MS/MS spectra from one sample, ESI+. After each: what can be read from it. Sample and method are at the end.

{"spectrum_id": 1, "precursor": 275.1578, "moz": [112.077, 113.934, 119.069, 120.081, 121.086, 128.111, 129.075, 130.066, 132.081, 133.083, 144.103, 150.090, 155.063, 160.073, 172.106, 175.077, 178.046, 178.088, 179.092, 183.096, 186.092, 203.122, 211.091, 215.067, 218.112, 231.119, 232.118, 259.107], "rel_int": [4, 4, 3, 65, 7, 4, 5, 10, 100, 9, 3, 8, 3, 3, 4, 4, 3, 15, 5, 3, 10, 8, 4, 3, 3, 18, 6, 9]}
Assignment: Candidate ion formulas, none certain: C12H23N2O5+ (65% of fragment height). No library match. Elutes at 8.7 min.

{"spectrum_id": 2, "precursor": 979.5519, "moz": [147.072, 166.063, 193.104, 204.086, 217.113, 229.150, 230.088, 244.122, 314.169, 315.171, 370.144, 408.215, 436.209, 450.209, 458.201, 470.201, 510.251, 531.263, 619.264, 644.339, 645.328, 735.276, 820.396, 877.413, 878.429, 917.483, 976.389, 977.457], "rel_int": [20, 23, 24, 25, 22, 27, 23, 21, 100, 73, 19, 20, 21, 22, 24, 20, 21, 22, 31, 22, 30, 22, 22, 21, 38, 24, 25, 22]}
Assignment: Best ion formula, uncertain: C50H75N8O12+. Elutes at 8.9 min.
Chance of each structure for C50H74N8O12 [M+H]+: Tasiamide b, COC(=O)C1CCCN1C(=O)C(Cc1ccccc1)N(C)C(=O)C(C)NC(=O)C(CC(C)C)NC(=O)CC(O)C(Cc1ccccc1)NC(=O)C(CCC(N)=O)N(C)C(=O)C(NC(=O)C(C)O)C(C)C: 0.43 | other: 0.57
Assigned peaks: 878.429 C44H60N7O12+ | 244.122 C12H14N5O+

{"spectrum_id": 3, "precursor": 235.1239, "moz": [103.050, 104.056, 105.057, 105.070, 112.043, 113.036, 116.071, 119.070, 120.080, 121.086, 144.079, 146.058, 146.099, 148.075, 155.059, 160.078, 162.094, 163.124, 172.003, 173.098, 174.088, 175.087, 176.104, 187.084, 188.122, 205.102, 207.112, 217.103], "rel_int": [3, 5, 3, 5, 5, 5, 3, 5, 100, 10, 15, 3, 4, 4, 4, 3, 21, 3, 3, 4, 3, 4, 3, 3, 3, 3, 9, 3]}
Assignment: Candidate ion formulas, none certain: C16H15N2+ (33% of fragment height). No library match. Elutes at 8.6 min.

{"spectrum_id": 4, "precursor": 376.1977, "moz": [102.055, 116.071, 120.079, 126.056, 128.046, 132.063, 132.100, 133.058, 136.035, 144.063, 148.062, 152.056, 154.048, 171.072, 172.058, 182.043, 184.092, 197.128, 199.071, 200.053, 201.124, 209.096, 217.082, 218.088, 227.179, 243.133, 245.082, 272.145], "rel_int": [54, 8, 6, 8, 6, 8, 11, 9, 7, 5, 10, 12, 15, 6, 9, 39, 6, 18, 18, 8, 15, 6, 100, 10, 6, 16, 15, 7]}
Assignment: Fragments with one fitting formula: 116.071 C5H10NO2+, 102.055 C4H8NO2+. No formula scored well. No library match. Elutes at 8.7 min.

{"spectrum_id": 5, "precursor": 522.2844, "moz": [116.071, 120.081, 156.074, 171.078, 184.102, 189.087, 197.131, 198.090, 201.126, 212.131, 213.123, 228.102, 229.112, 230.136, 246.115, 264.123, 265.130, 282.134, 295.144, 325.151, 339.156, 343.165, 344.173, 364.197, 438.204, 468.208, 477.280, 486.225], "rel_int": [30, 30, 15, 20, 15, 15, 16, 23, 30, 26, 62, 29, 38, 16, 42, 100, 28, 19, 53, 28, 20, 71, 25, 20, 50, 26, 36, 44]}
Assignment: Fragments with one fitting formula: 116.071 C5H10NO2+. Candidate ion formulas, none certain: C24H45NO9P+ (90% of fragment height). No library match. Elutes at 8.6 min.

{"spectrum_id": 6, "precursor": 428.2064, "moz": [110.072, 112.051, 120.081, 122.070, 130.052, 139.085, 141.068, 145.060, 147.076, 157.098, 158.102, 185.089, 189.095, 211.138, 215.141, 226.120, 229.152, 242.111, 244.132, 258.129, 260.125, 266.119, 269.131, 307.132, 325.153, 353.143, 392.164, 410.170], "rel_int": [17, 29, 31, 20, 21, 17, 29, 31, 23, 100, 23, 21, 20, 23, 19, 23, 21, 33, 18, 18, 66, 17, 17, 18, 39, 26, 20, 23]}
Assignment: Best ion formula, uncertain: C17H35NO9P+. A better scan would help confirm this. Elutes at 8.5 min.

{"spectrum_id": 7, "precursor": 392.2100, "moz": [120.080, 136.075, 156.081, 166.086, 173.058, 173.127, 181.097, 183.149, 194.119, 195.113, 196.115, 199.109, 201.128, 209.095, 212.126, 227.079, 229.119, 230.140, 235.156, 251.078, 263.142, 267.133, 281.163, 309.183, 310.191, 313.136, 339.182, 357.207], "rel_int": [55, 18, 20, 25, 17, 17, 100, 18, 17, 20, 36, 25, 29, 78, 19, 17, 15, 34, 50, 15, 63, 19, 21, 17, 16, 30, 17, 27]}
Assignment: Candidate ion formulas, none certain: C20H31N3O3P+ (96% of fragment height). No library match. Elutes at 8.5 min.

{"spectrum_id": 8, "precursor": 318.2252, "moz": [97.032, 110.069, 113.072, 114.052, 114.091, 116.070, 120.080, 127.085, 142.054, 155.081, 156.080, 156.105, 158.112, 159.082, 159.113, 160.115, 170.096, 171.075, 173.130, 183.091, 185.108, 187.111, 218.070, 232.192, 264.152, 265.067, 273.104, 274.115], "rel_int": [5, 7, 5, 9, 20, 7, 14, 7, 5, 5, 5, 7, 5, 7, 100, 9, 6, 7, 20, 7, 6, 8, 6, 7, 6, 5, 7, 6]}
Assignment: Fragments with one fitting formula: 116.070 C5H10NO2+, 113.072 C5H9N2O+. No formula scored well. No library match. Elutes at 8.5 min.

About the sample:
Organism listed for the study: Colostethus panamansis
Acquired on: maXis
Sample metadata: setting: ventral skin; extract: ethyl acetate; medium: R2A broth
Data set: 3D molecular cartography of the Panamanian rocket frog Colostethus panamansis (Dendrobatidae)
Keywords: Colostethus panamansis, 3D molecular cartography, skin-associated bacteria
